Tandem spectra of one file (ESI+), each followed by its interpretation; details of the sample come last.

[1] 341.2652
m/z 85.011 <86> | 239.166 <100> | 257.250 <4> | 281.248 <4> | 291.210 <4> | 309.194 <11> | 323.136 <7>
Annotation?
Composition C20H37O4+; not identified further. This scan alone may not settle the call. Retention time: 18.3 min.

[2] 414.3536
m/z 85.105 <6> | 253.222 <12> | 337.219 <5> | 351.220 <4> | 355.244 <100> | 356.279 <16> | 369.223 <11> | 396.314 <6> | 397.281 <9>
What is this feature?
Tentative composition C24H48NO4+. Much of the strong signal is not assigned to this ion. Retention time: 20.1 min.

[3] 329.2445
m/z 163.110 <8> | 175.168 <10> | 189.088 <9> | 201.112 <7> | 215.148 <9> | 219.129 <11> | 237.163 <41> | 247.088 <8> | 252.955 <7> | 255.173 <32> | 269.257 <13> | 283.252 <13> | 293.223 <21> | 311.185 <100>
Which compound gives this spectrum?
Tentative composition C22H33O2+. Much of the strong signal is not assigned to this ion. Retention time: 20.2 min.

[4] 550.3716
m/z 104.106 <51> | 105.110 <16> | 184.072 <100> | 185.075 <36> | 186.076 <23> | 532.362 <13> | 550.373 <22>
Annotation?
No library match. No confident formula. Mass differences fit H2O to 532.362. Fragments with one fitting formula: 104.106 C5H14NO+. Often a marker: 104.106 (choline); isomers are possible. Retention time: 20.9 min.

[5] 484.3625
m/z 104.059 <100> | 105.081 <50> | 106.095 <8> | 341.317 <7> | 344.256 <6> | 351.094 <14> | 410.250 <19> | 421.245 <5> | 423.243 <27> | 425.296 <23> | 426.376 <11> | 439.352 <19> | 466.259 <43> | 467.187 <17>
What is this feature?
Tentative composition C24H53NO6P+. The selected precursor is its M+2 isotope peak. Retention time: 21.0 min.

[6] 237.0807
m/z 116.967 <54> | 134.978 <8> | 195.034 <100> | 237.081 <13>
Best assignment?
Likely calcium adduct ion: CaC8H21O3S+. Confidence 0.93. Retention time: 21.1 min.

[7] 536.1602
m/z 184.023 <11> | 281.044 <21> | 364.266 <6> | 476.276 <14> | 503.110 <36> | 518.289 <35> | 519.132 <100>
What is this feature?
Reads as siloxane background ion. This scan alone may not settle the call. Confidence 0.93. Retention time: 21.5 min.

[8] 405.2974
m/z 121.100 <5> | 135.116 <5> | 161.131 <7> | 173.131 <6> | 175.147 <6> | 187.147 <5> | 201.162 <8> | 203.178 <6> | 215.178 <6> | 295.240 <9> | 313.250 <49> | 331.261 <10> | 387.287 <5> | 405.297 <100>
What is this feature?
C25H41O4+; most likely C25H40O4 as [M+H]+. No structure assigned. Class: Glycerolipids. Confidence 0.88. Retention time: 21.6 min.
Peak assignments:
405.297 precursor
387.287 C25H39O3+ (loss of H2O)
331.261 C22H35O2+ (loss of C3H6O2)
313.250 C22H33O+ (loss of C3H8O3)
295.240 C22H31+
215.178 C16H23+
203.178 C15H23+
201.162 C15H21+
187.147 C14H19+
175.147 C13H19+
173.131 C13H17+
161.131 C12H17+
135.116 C10H15+
121.100 C9H13+

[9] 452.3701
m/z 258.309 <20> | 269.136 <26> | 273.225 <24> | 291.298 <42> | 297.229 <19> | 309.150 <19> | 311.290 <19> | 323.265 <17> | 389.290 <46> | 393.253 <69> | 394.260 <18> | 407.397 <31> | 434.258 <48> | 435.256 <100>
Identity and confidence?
Tentative composition C27H50NO4+. This scan alone may not settle the call. Retention time: 21.8 min.

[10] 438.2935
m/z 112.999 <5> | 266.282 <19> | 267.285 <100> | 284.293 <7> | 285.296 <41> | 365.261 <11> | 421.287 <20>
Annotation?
Tentative composition C21H45NO6P+. Much of the strong signal is not assigned to this ion. Retention time: 21.8 min.

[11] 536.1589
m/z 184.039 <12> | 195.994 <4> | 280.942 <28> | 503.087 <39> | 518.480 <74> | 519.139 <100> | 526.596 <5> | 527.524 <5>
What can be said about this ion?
Reads as siloxane background ion. This scan alone may not settle the call. Confidence 0.93. Retention time: 22.6 min.

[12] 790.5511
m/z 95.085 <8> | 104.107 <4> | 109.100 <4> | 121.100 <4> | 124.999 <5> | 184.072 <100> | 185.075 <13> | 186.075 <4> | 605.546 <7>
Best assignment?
C42H81NO10P+; most likely C42H80NO10P as [M+H]+. No structure assigned. Class: Glycerophospholipids. Confidence 0.89. Retention time: 22.8 min.
Peak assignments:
605.546 C39H73O4+
184.072 C5H15NO4P+
124.999 C2H6O4P+
121.100 C9H13+
109.100 C8H13+
104.107 C5H14NO+
95.085 C7H11+

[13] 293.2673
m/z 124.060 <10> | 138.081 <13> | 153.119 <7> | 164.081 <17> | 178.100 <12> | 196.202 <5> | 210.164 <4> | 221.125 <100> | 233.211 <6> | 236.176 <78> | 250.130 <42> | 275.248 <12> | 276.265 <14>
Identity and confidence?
Composition C17H33N4+; not identified further. This scan alone may not settle the call. Much of the strong signal is not assigned to this ion. Retention time: 23.0 min.

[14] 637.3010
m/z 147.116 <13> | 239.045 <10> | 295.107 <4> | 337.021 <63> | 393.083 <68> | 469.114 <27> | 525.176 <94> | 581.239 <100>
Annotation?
Tentative composition C33H51O8P2+. Confidence 0.58. Retention time: 23.2 min.
Peak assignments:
581.239 C29H43O8P2+ (loss of C4H8)
525.176 C25H35O8P2+
469.114 C21H27O8P2+
393.083 C15H23O8P2+
337.021 C11H15O8P2+
295.107 C15H20O4P+
239.045 C11H12O4P+
147.116 C11H15+
Candidates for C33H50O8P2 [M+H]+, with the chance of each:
CC(C)(C)c1ccc(OP2(=O)OCC3(CO2)COP(=O)(Oc2ccc(C(C)(C)C)cc2C(C)(C)C)OC3)c(C(C)(C)C)c1 (28%)
something else (72%)

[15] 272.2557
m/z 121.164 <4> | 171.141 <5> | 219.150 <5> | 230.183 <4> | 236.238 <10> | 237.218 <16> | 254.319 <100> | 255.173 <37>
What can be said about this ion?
Tentative composition C16H34NO2+. Much of the strong signal is not assigned to this ion. Retention time: 24.2 min.

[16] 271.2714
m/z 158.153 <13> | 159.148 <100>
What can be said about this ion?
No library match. Candidate ion formulas, none certain: C16H35N2O+ (65% of fragment height). The first would be C16H34N2O as [M+H]+. Assuming C16H35N2O+: fragment formulas: 159.148 C8H19N2O+, 158.153 C9H20NO+. Retention time: 24.6 min.

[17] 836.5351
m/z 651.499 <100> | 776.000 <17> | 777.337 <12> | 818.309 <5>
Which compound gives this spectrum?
Tentative composition C46H79NO10P+. This scan alone may not settle the call. Retention time: 24.7 min.

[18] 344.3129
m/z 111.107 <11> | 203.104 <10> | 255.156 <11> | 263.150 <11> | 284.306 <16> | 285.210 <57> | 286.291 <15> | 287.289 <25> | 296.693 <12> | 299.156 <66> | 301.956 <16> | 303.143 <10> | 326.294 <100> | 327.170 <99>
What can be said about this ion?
Tentative composition C20H42NO3+. Much of the strong signal is not assigned to this ion. Retention time: 25.5 min.

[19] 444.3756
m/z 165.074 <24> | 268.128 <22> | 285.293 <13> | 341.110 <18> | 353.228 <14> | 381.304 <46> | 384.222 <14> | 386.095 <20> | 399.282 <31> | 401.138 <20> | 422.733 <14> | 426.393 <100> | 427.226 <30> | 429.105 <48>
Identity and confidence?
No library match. No confident formula. Fragments with one fitting formula: 165.074 C6H13O5+. Retention time: 25.7 min.

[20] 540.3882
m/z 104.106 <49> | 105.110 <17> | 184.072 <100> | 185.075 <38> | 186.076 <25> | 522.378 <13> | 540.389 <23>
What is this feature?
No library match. No confident formula. Mass differences fit H2O to 522.378. Fragments with one fitting formula: 104.106 C5H14NO+. Often a marker: 104.106 (choline); isomers are possible. Retention time: 26.0 min.

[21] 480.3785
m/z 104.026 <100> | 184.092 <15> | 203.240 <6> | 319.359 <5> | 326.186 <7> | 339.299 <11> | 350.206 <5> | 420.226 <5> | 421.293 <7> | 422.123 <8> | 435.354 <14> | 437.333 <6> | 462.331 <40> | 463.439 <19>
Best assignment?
C25H55NO5P+; most likely C25H54NO5P as [M+H]+. No structure assigned. This scan alone may not settle the call. Confidence 0.73. Retention time: 26.3 min.
Candidates, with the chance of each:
2-hydroxyicosyl 2-(trimethylazaniumyl)ethyl phosphate, CCCCCCCCCCCCCCCCCCC(O)COP(=O)([O-])OCC[N+](C)(C)C as [M+H]+ (31%)
CCCCCCCCCCCCCCCCOCC(CP(=O)(O)OCC[N+](C)(C)C)OC as [M+H]+ (5%)
CCCCCCCCCCCCCCCCCC(CO)COP(=O)(O)OCC[N+](C)(C)C as [M+H]+ (4%)
CC(C)CCCCCCCCCCCCCCC(CO)COP(=O)(O)OCC[N+](C)(C)C as [M+H]+ (3%)
something else (57%)

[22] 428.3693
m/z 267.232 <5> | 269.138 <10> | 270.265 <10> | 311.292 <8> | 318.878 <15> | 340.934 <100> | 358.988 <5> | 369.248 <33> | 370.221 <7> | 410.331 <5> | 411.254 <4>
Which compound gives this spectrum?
Tentative composition C25H50NO4+. Much of the strong signal is not assigned to this ion. Retention time: 26.5 min.

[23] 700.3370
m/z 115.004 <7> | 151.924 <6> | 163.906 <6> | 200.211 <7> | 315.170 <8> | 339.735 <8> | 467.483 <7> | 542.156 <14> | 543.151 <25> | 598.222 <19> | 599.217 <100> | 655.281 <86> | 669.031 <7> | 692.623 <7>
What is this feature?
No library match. No confident formula. Mass differences fit C2H7N to 655.281. Retention time: 27.4 min.

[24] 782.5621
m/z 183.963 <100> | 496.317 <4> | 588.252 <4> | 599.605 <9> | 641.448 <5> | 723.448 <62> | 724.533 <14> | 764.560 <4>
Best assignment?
Tentative composition C44H81NO8P+. Class: Glycerophospholipids. Confidence 0.84. Retention time: 27.6 min.
Peak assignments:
724.533 C42H77O7P+•
641.448 C36H66O7P+
183.963 C2H3NO7P+

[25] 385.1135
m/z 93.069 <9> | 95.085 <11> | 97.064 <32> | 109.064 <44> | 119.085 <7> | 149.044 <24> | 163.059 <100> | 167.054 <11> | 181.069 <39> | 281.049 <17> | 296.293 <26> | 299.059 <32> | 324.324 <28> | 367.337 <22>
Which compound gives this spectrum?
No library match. No confident formula. Fragments with one fitting formula: 163.059 C6H11O5+, 149.044 C5H9O5+, 119.085 C9H11+, 109.064 C7H9O+, 97.064 C6H9O+, 95.085 C7H11+, 93.069 C7H9+. Often a marker: 163.059 (hexose oxonium); isomers are possible. Retention time: 28.4 min.

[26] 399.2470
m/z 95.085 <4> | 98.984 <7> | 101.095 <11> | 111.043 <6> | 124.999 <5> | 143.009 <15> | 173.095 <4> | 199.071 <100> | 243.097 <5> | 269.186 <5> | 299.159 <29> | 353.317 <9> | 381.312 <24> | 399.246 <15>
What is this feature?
[M+H]+ of C18H39O7P; probably Tri(butoxyethyl)phosphate, CCCCOCCOP(=O)(OCCOCCCC)OCCOCCCC or a near isomer. Class: Organic phosphoric acids and derivatives. Confidence 0.87. Retention time: 28.5 min.
Peak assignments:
399.246 precursor
299.159 C12H28O6P+
269.186 C12H30O4P+
243.097 C8H20O6P+
199.071 C6H16O5P+
173.095 C12H13O+
143.009 C2H8O5P+
124.999 C2H6O4P+
111.043 C6H7O2+
101.095 C6H13O+
98.984 H4O4P+
95.085 C7H11+
Candidates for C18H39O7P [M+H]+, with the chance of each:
Tri(butoxyethyl)phosphate, CCCCOCCOP(=O)(OCCOCCCC)OCCOCCCC (44%)
something else (56%)

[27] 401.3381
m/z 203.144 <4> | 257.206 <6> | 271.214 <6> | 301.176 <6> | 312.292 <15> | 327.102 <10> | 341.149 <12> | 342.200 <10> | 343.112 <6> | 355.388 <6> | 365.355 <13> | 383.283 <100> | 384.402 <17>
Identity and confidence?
Composition C27H45O2+; not identified further. This scan alone may not settle the call. Much of the strong signal is not assigned to this ion. Retention time: 28.7 min.

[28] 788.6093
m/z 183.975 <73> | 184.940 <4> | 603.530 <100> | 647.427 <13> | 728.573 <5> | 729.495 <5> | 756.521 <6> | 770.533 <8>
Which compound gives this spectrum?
A weak lead: PA 41:2, C44H83O8P, [M+NH4]+. Confidence 0.58. Retention time: 29.1 min.
Peak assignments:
603.530 C39H71O4+

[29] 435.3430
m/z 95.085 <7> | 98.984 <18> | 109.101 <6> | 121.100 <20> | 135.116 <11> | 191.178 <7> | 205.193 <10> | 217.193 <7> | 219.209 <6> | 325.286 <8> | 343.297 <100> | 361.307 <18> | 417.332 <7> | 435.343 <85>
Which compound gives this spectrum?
C27H47O4+; most likely C27H46O4 as [M+H]+. No structure assigned. Confidence 0.99. Retention time: 29.3 min.
Peak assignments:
435.343 precursor
417.332 C27H45O3+ (loss of H2O)
361.307 C24H41O2+ (loss of C3H6O2)
343.297 C24H39O+ (loss of C3H8O3)
325.286 C24H37+
219.209 C16H27+
217.193 C16H25+
205.193 C15H25+
191.178 C14H23+
135.116 C10H15+
121.100 C9H13+
109.101 C8H13+
95.085 C7H11+

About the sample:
Species: Mus musculus
This injection: strain: C57BL/6J; material: lung; method: LC-MS/MS lipidomics, HSS T3 column, Velos Orbitrap, positive mode
Title: Lipidomics reveals dramatic lipid compositional changes in the maturing postnatal lung
Keywords: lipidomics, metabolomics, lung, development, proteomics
